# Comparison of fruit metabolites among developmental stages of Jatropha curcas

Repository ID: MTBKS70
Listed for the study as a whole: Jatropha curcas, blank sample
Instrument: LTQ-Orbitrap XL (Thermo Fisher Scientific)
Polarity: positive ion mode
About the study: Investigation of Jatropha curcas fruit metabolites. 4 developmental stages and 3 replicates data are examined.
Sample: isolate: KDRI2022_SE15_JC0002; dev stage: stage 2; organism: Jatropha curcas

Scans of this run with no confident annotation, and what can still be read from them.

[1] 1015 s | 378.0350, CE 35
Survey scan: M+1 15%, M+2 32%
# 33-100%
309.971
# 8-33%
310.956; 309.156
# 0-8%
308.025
Likely inorganic or metal-containing ion. A better scan would help confirm this.

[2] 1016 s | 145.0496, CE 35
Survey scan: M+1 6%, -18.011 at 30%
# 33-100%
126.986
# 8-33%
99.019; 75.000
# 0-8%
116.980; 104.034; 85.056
Ion formula probably C6H9O4+. A better scan would help confirm this. Much of the strong signal is not assigned to this ion.

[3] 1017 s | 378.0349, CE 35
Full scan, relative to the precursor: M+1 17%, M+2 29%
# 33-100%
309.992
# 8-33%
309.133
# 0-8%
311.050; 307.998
Likely inorganic or metal-containing ion. A better scan would help confirm this.

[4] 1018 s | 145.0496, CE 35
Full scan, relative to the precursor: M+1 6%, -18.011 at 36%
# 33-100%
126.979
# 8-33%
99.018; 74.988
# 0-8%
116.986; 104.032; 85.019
Ion formula probably C6H9O4+. A better scan would help confirm this. Much of the strong signal is not assigned to this ion.

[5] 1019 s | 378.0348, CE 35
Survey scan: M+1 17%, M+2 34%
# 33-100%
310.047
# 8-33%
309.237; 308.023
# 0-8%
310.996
Likely inorganic or metal-containing ion. A better scan would help confirm this.

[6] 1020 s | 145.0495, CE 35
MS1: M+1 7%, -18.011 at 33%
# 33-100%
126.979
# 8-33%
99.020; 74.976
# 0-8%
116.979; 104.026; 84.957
Ion formula probably C6H9O4+. A better scan would help confirm this. Much of the strong signal is not assigned to this ion.

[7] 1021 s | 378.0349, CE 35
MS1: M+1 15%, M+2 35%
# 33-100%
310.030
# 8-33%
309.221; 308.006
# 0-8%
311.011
Likely inorganic or metal-containing ion. A better scan would help confirm this.

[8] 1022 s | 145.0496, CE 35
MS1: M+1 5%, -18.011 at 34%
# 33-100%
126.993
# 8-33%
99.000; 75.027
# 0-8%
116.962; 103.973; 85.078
Ion formula probably C6H9O4+. A better scan would help confirm this. Much of the strong signal is not assigned to this ion.

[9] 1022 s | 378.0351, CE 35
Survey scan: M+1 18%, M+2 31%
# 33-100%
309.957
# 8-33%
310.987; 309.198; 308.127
Likely inorganic or metal-containing ion. A better scan would help confirm this.

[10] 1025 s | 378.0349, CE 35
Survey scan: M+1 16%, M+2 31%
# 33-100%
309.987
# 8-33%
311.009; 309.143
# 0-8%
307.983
Likely inorganic or metal-containing ion. A better scan would help confirm this.

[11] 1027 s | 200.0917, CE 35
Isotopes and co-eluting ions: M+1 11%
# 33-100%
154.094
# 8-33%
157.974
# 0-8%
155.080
Ion formula C9H14NO4+; adduct and structure open. A better scan would help confirm this. Much of the strong signal is not assigned to this ion.

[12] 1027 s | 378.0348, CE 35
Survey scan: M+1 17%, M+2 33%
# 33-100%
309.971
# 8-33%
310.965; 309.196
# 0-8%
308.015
Likely inorganic or metal-containing ion.

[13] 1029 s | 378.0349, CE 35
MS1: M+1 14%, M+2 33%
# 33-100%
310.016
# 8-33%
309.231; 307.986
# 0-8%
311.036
Likely inorganic or metal-containing ion. A better scan would help confirm this.

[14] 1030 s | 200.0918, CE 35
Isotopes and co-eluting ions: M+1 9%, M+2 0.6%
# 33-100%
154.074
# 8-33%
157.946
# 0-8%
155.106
Ion formula probably C9H14NO4+. A better scan would help confirm this. Much of the strong signal is not assigned to this ion.

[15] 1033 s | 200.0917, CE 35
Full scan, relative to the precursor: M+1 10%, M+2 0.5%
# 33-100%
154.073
Ion formula probably C9H14NO4+. A better scan would help confirm this. Much of the strong signal is not assigned to this ion.

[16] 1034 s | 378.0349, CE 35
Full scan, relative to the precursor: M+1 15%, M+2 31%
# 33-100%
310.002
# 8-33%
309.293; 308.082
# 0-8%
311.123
Likely inorganic or metal-containing ion. A better scan would help confirm this.

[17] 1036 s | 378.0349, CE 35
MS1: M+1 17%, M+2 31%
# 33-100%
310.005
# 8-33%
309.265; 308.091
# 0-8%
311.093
Likely inorganic or metal-containing ion. A better scan would help confirm this.

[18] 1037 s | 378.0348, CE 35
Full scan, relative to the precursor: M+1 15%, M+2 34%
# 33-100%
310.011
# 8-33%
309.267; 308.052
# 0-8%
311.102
Likely inorganic or metal-containing ion. A better scan would help confirm this.

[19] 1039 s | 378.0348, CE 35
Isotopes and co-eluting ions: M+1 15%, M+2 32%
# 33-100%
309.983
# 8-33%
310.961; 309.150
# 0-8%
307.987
Likely inorganic or metal-containing ion.

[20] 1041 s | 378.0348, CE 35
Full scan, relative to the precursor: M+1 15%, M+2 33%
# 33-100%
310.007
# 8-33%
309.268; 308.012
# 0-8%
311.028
Likely inorganic or metal-containing ion. A better scan would help confirm this.

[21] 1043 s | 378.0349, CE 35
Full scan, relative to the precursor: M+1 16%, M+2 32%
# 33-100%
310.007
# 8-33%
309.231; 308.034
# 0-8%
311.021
Likely inorganic or metal-containing ion. A better scan would help confirm this.

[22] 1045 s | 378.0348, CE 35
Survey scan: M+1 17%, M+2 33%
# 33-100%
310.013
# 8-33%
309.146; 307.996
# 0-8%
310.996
Likely inorganic or metal-containing ion. A better scan would help confirm this.

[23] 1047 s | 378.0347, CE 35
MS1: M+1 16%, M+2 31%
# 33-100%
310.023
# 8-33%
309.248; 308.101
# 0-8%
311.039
Likely inorganic or metal-containing ion. A better scan would help confirm this.

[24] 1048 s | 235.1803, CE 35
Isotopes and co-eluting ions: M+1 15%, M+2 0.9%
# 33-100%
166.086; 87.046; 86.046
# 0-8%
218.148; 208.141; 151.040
Ion formula probably C14H23N2O+. Much of the strong signal is not assigned to this ion.

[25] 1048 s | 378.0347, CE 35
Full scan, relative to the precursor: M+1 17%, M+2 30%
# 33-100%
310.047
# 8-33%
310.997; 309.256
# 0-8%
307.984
Likely inorganic or metal-containing ion. A better scan would help confirm this.

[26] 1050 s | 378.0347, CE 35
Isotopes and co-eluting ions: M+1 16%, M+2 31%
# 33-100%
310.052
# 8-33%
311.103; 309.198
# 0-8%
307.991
Likely inorganic or metal-containing ion. A better scan would help confirm this.

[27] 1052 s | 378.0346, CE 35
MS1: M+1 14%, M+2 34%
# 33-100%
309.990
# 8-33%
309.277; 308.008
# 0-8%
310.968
Likely inorganic or metal-containing ion. A better scan would help confirm this.

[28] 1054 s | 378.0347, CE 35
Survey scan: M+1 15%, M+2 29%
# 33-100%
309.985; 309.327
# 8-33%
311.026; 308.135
Likely inorganic or metal-containing ion. A better scan would help confirm this.

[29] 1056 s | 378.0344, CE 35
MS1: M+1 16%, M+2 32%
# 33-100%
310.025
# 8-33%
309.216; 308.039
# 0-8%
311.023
Likely inorganic or metal-containing ion. A better scan would help confirm this.

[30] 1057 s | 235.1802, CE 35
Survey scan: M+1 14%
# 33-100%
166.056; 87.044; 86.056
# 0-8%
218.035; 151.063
Ion formula probably C14H23N2O+. Much of the strong signal is not assigned to this ion.

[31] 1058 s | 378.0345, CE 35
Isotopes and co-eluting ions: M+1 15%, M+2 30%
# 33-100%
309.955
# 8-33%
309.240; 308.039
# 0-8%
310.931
Likely inorganic or metal-containing ion.

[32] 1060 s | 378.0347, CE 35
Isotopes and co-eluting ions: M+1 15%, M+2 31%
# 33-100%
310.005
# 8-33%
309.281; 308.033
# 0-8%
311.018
Likely inorganic or metal-containing ion. A better scan would help confirm this.

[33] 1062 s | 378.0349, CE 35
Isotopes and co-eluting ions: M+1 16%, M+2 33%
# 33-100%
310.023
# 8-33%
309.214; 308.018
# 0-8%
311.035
Likely inorganic or metal-containing ion. A better scan would help confirm this.

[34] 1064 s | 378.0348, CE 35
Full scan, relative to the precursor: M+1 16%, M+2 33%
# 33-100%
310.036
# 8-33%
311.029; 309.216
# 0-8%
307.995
Likely inorganic or metal-containing ion. A better scan would help confirm this.
